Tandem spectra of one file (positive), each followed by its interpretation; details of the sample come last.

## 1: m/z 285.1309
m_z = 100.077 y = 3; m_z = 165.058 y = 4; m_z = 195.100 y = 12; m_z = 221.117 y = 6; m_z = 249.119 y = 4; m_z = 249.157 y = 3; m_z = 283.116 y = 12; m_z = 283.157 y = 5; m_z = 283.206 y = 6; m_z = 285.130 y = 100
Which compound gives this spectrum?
Composition C12H22NaO6+; not identified further. Another ion of the same compound would help confirm this. Observed at 181 s.

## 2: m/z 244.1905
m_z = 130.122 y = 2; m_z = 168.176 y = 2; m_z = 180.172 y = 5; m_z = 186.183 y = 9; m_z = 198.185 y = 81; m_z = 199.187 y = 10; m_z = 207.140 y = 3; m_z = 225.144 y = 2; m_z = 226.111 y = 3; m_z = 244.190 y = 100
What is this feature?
Likely formula C13H25NO3 ([M+H]+, ion C13H26NO3+). This scan alone may not settle the call. Observed at 183 s.
Peak assignments: 244.190 C13H26NO3+ precursor | 198.185 C12H24NO+ loss of CH2O2 | 186.183 C11H24NO+ loss of C2H2O2

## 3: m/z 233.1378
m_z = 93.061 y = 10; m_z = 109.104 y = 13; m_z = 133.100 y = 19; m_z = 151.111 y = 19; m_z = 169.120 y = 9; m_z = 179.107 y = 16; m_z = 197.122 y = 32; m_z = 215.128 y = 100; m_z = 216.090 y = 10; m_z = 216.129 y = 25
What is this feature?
Best ion formula, uncertain: C11H21O5+. Another ion of the same compound would help confirm this. Observed at 184 s.
Peak assignments: 215.128 C11H19O4+ loss of H2O | 179.107 C11H15O2+ loss of 3 H2O | 151.111 C10H15O+ loss of CH6O4 | 133.100 C10H13+ loss of CH8O5

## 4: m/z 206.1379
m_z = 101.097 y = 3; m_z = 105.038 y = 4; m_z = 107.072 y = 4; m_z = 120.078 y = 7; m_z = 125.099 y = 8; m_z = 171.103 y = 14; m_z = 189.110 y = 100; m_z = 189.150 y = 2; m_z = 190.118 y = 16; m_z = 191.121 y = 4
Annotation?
Composition C9H20NO4+; not identified further. This scan alone may not settle the call. Observed at 186 s.

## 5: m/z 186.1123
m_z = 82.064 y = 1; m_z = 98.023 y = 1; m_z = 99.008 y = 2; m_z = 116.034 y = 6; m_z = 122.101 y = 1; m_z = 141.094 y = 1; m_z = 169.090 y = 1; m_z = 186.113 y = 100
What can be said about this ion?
Likely formula C9H15NO3 ([M+H]+, ion C9H16NO3+). Observed at 187 s.
Peak assignments: 186.113 C9H16NO3+ precursor | 116.034 C4H6NO3+ loss of C5H10 | 99.008 C4H3O3+ loss of C5H13N | 98.023 C4H4NO2+ loss of C5H12O | 82.064 C5H8N+ loss of C4H8O3
Ranked candidates for C9H15NO3 [M+H]+: 4-(2-methylbutan-2-ylamino)-4-oxobut-2-enoic acid, CCC(C)(C)NC(=O)C=CC(=O)O (10%) | pentan-2-yl 4-amino-4-oxobut-2-enoate, CCCC(C)OC(=O)C=CC(N)=O (3%) | not listed (87%)

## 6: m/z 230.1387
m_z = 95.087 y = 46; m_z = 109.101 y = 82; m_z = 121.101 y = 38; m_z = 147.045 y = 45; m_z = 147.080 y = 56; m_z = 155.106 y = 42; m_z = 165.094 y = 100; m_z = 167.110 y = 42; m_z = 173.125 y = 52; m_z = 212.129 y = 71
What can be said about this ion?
Best ion formula, uncertain: C11H20NO4+. Observed at 187 s.

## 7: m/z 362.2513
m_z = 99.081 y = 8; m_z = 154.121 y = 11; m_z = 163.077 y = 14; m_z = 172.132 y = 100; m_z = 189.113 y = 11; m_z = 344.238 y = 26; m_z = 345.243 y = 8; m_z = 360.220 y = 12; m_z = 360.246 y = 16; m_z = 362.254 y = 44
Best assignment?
Ranked ion formulas (unconfirmed): C18H36NO6+ 0.84. The first would be C18H35NO6 as [M+H]+. Under C18H36NO6+: peaks explained: 189.113 C9H17O4+, 172.132 C9H18NO2+, 154.121 C9H16NO+, 99.081 C6H11O+. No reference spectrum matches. Observed at 189 s.

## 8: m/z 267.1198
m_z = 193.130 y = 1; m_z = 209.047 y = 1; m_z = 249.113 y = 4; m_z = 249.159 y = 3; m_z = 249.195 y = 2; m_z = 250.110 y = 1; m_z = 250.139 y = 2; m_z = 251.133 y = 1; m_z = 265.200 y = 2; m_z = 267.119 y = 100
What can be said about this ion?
Best ion formula, uncertain: C12H20NaO5+. Another ion of the same compound would help confirm this. Observed at 190 s.

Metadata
Sample origin: Homo sapiens
Instrument: maXis
Study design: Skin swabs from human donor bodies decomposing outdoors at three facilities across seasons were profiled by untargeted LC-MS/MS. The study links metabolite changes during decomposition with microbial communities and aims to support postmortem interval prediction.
This injection: extract: 80% methanol; method: reverse phase C18, positive ESI, maXis II; clinical group: deceased; material: skin swab; treatment: decomposition of donor body outdoors
Project: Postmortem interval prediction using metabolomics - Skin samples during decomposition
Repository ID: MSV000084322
